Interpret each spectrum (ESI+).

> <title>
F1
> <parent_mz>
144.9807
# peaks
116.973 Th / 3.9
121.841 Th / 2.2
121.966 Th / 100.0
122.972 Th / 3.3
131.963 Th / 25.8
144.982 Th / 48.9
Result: Likely inorganic or metal-containing ion. (p = 0.80). Eluted at 10.0 min.

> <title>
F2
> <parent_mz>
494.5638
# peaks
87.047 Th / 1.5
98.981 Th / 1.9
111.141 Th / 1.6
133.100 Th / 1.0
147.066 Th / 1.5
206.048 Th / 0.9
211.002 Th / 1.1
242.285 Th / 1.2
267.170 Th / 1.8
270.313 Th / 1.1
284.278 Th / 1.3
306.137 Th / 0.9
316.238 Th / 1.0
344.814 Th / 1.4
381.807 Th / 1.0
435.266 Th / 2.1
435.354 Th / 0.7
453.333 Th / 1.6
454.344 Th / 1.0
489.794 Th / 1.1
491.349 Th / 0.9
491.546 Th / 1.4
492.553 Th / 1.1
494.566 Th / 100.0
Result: Tentative composition C34H72N+. This scan alone may not settle the call. Eluted at 10.1 min.

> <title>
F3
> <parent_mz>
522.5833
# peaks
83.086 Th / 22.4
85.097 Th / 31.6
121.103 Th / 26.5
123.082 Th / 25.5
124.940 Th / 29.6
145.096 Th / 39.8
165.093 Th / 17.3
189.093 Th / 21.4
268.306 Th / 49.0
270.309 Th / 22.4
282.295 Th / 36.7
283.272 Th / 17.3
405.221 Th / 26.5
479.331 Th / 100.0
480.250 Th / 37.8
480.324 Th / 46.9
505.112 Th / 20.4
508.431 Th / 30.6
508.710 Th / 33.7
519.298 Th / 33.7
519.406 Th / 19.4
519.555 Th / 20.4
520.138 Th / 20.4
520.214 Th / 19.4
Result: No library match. Formula: undetermined. Small ions: 145.096 C6H13N2O2+, 83.086 C6H11+. Eluted at 10.1 min.

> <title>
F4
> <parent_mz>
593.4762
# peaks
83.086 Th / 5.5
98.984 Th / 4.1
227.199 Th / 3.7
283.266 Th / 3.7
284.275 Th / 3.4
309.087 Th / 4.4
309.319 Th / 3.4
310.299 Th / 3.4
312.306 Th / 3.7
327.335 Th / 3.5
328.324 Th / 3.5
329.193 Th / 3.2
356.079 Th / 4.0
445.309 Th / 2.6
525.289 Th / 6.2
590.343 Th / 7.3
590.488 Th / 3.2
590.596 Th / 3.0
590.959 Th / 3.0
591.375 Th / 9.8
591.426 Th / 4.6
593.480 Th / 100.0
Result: Tentative composition C36H65O6+. This scan alone may not settle the call. Eluted at 10.3 min.

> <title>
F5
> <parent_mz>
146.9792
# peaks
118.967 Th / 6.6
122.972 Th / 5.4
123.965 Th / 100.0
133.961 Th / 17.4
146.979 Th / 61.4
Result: Likely inorganic or metal-containing ion. (p = 0.80). Eluted at 10.3 min.

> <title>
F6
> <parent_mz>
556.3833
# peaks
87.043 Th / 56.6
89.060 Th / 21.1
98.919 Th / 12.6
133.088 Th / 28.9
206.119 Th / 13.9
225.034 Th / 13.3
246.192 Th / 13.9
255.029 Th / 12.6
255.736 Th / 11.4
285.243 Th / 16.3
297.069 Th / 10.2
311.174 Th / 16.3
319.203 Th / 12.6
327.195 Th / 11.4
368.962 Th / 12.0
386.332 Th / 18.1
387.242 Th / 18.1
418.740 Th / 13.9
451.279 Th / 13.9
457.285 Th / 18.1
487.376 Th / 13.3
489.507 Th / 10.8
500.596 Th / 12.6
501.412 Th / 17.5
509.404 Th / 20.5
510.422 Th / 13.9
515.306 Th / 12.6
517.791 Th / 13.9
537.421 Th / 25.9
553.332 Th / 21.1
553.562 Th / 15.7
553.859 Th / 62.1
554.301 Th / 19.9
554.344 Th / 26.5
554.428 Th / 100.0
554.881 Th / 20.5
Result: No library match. Formula: undetermined. Small ions: 89.060 C4H9O2+, 87.043 C4H7O2+. Eluted at 10.3 min.

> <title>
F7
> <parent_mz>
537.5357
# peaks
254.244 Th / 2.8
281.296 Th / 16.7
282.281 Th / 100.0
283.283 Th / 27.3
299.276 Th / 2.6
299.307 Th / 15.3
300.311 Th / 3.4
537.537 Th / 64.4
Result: Ion formula C34H69N2O2+; adduct and structure open. This scan alone may not settle the call. Eluted at 10.4 min.

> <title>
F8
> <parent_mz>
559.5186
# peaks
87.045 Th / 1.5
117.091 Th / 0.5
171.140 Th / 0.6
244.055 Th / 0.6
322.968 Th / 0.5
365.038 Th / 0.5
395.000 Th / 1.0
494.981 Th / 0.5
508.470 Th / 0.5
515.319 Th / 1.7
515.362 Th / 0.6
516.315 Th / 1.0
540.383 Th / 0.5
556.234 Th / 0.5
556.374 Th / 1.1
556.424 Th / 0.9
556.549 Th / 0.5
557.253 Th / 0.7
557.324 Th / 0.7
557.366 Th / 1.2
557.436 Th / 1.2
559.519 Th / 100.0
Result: Tentative composition C34H68N2NaO2+. Another ion of the same compound would help confirm this. Eluted at 10.4 min.

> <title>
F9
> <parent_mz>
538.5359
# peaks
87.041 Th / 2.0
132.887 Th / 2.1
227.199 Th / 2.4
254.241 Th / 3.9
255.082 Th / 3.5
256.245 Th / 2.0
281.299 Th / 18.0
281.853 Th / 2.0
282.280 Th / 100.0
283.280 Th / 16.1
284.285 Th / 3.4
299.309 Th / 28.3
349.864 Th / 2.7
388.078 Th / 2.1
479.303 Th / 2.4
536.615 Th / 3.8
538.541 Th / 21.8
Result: Ion C34H69N2O2+, likely [M+H]+ of C34H68N2O2; structure open. What was isolated is the M+1 isotope of that ion. (p = 0.70). Eluted at 10.5 min.

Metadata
Species: Homo sapiens
MS platform: maXis
Study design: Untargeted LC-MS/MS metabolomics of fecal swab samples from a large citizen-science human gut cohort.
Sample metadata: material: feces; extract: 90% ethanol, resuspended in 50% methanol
Data set: AmericanGut3K dataset
